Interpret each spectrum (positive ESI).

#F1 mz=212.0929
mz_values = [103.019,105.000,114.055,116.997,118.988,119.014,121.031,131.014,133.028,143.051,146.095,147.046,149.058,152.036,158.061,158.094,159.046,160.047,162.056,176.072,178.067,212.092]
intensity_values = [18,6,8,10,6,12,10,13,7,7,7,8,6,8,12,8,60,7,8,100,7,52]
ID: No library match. Formula candidates: C7H18NO4S+, score 0.53. Under C7H18NO4S+: assigned ions: 176.072 C7H14NO2S+, 159.046 C7H11O2S+, 152.036 C4H10NO3S+, 147.046 C6H11O2S+, 131.014 C5H7O2S+, 121.031 C4H9O2S+, 114.055 C5H8NO2+, 105.000 C3H5O2S+, 103.019 C4H7OS+. Precursor loses 2 H2O to 176.072, 3 H2O to 158.061, C3H9NO2 to 121.031. Eluted at 15.1 min. CE 14.5.

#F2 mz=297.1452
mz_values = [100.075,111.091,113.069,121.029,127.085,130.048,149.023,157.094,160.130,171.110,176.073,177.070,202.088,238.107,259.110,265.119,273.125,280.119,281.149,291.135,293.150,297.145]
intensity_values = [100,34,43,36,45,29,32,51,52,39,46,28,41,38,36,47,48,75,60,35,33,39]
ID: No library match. Formula candidates: C11H25N2O5S+, score 0.25. Precursor loses NH3 to 280.119, CH4O to 265.119. Fragments with one fitting formula: 111.091 C6H11N2+. Eluted at 15.7 min. CE 21.

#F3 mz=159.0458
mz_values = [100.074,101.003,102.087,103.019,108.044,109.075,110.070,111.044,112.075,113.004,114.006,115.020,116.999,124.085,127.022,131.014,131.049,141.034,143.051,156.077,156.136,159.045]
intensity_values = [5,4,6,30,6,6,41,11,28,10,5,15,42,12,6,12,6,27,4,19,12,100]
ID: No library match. No confident formula. Precursor loses C2H4 to 131.014, C3H6 to 116.999, C2H6O to 113.004. Fragments with one fitting formula: 111.044 C6H7O2+, 110.070 C5H8N3+. Commonly read as 110.070 (histidine immonium), though other structures fit. Eluted at 15.2 min. CE 10.

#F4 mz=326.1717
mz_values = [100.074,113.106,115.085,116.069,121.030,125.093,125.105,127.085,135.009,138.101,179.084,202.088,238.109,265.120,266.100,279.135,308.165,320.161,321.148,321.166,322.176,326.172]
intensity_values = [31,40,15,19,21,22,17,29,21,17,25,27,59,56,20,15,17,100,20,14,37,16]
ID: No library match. No confident formula. Fragments with one fitting formula: 116.069 C5H10NO2+, 115.085 C5H11N2O+, 113.106 C6H13N2+. Eluted at 15.3 min. CE 24.

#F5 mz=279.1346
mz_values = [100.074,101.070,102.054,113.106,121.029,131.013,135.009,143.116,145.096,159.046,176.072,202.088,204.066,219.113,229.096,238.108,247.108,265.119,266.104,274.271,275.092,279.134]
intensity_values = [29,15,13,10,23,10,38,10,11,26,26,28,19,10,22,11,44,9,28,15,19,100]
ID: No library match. No confident formula. Precursor loses CH4O to 247.108, C2H4O2 to 219.113. Fragments with one fitting formula: 145.096 C6H13N2O2+, 113.106 C6H13N2+, 102.054 C4H8NO2+, 101.070 C4H9N2O+. Eluted at 15.7 min. CE 20.

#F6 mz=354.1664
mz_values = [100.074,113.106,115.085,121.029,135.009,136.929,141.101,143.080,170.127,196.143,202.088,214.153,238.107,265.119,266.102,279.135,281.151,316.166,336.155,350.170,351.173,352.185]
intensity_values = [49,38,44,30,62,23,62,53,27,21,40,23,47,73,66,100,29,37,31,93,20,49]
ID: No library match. No confident formula. Precursor loses H2O to 336.155, C2H5NO2 to 279.135. Fragments with one fitting formula: 170.127 C8H16N3O+, 143.080 C6H11N2O2+, 115.085 C5H11N2O+, 113.106 C6H13N2+. Eluted at 15.6 min. CE 26.

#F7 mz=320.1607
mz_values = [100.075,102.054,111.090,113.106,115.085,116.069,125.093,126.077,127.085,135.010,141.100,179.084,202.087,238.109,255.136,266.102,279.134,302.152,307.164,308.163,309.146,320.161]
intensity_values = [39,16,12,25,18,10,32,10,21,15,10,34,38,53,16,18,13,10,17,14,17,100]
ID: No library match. Formula candidates: C13H26N3O4S+, score 0.50. Fragments with one fitting formula: 116.069 C5H10NO2+, 115.085 C5H11N2O+, 113.106 C6H13N2+, 102.054 C4H8NO2+. Eluted at 15.3 min. CE 23.

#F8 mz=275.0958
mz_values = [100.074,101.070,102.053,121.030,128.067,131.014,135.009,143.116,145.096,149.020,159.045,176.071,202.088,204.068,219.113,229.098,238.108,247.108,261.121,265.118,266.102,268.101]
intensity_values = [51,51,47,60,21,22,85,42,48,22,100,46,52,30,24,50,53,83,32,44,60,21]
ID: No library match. No confident formula. Fragments with one fitting formula: 101.070 C4H9N2O+. Eluted at 15.5 min. CE 20.

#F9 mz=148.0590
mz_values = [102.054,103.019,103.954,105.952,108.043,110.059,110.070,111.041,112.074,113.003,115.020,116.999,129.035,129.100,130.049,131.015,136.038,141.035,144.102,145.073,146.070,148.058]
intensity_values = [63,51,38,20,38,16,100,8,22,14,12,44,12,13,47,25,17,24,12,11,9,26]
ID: The ion is C5H10NO4+. This scan alone may not settle the call. Some main peaks are unassigned, so the spectrum may be mixed. Eluted at 15.1 min. CE 9.

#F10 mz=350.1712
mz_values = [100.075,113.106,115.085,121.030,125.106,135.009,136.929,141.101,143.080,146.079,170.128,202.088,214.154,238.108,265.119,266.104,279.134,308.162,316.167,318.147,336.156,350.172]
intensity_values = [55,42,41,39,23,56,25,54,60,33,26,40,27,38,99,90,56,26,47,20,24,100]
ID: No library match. Formula candidates: C14H28N3O5S+, score 0.10. Precursor loses C2H2O to 308.162. Fragments with one fitting formula: 143.080 C6H11N2O2+, 125.106 C7H13N2+, 115.085 C5H11N2O+, 113.106 C6H13N2+. Eluted at 15.6 min. CE 26.

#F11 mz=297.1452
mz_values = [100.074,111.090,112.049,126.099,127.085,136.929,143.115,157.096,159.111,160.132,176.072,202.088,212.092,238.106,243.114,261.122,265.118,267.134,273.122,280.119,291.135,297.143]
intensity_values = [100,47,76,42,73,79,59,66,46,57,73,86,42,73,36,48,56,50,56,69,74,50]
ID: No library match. No confident formula. Precursor loses NH3 to 280.119, CH2O to 267.134, CH4O to 265.118, 3 H2O to 243.114. Fragments with one fitting formula: 112.049 C4H6N3O+. Eluted at 15.2 min. CE 21.

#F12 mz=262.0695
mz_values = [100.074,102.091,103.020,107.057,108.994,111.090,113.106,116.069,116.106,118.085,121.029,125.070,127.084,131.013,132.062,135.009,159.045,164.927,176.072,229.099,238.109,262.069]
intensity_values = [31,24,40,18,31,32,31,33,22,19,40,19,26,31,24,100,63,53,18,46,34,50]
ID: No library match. No confident formula. Fragments with one fitting formula: 118.085 C5H12NO2+, 113.106 C6H13N2+, 102.091 C5H12NO+. Eluted at 15.6 min. CE 18.5.

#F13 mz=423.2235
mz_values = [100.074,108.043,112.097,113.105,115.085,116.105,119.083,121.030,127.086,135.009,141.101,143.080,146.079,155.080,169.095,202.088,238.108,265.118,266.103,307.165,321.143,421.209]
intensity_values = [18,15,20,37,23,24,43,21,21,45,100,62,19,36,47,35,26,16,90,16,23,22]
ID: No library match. No confident formula. Fragments with one fitting formula: 146.079 C6H12NO3+, 143.080 C6H11N2O2+, 127.086 C6H11N2O+, 115.085 C5H11N2O+. Eluted at 15.4 min. CE 31.

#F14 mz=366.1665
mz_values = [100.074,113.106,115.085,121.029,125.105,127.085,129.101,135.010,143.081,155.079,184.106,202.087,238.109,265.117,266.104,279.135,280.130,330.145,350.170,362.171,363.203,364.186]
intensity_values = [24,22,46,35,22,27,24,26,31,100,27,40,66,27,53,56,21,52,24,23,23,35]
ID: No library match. No confident formula. Precursor loses 2 H2O to 330.145. Fragments with one fitting formula: 125.105 C7H13N2+, 115.085 C5H11N2O+, 113.106 C6H13N2+. Eluted at 15.5 min. CE 27.

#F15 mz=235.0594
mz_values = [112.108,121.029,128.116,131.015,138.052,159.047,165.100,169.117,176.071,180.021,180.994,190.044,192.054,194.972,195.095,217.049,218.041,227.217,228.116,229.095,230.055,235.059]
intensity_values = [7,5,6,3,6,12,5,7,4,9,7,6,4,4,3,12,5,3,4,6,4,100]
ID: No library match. No confident formula. Precursor loses H2O to 217.049, HNCO to 192.054. Eluted at 15.5 min. CE 16.

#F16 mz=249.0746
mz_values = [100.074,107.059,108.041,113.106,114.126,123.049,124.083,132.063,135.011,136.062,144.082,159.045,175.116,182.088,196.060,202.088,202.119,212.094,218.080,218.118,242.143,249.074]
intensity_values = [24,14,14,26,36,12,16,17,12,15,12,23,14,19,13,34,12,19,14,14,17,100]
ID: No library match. No confident formula. Fragments with one fitting formula: 113.106 C6H13N2+, 107.059 C6H7N2+. Eluted at 15.1 min. CE 17.

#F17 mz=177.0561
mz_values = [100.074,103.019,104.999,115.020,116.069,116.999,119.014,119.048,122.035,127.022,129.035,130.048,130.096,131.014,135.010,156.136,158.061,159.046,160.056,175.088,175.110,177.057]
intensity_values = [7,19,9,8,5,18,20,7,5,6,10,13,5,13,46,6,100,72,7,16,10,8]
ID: Likely iron adduct ion: FeC6H17O2+. This scan alone may not settle the call. (p = 0.83). Eluted at 15.5 min. CE 11.7.

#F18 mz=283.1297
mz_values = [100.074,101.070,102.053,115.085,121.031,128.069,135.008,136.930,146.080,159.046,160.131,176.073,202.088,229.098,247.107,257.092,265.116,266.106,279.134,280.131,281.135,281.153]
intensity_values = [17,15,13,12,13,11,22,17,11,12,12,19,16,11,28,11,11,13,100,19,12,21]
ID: Likely metal adduct ion. (p = 0.54). Eluted at 15.5 min. CE 20.

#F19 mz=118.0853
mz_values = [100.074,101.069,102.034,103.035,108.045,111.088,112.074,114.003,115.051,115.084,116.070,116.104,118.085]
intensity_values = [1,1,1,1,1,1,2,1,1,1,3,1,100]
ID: The ion is C5H12NO2+. Eluted at 15.5 min. CE 7.

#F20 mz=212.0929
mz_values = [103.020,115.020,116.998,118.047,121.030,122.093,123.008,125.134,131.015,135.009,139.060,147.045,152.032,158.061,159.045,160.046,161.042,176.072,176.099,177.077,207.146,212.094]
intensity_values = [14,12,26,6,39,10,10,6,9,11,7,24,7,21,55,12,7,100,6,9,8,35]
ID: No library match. Formula candidates: C7H18NO4S+, score 0.59. Top candidate: [M+H]+ of C7H17NO4S. Under C7H18NO4S+: main product ions: 176.072 C7H14NO2S+, 159.045 C7H11O2S+, 131.015 C5H7O2S+, 121.030 C4H9O2S+, 115.020 C5H7OS+, 103.020 C4H7OS+. Precursor loses 2 H2O to 176.072, 3 H2O to 158.061, C3H9NO2 to 121.030. Eluted at 15.5 min. CE 14.5.

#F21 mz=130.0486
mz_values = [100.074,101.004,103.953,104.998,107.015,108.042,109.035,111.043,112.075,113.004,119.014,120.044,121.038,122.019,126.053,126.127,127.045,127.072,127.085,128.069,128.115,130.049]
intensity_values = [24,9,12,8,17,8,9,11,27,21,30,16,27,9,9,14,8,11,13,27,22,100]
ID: Tentative composition C5H8NO3+. Eluted at 15.1 min. CE 8.

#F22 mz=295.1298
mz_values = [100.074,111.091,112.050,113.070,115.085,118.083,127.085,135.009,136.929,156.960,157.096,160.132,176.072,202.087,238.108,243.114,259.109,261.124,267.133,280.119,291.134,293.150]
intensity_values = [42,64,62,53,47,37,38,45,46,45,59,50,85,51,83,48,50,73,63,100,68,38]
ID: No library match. Formula candidates: C11H23N2O5S+, score 0.29. Precursor loses 2 H2O to 259.109. Fragments with one fitting formula: 115.085 C5H11N2O+, 113.070 C5H9N2O+, 111.091 C6H11N2+. Eluted at 15.2 min. CE 21.

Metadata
Organism: Homo sapiens
MS platform: Agilent 6550 QTOF
This injection: material: follicular fluid; clinical group: unexplained infertility; method: HILIC positive mode; fertility status: UI; sample source: Follicular fluid
Study: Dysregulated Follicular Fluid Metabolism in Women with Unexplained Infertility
